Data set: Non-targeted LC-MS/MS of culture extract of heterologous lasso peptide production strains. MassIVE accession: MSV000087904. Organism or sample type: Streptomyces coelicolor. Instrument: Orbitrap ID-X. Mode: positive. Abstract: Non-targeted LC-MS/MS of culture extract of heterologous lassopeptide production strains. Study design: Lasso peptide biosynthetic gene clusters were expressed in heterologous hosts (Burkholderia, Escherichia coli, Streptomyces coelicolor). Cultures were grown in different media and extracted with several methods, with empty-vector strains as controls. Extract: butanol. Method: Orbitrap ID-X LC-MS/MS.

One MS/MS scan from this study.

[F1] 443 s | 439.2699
strong (>30%): 241.1953 [C18H25+]
medium (5-30%): 85.0281 [C4H5O2+] 119.0853 [C9H11+] 121.1008 [C9H13+] 145.1008 [C11H13+] 157.1010 [C12H13+] 171.1165 [C13H15+] 185.1322 [C14H17+] 231.2108 [C17H27+] 259.2060 [C18H27O+]
Best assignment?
Ion C24H39O7+, likely [M+H]+ of C24H38O7; structure open.
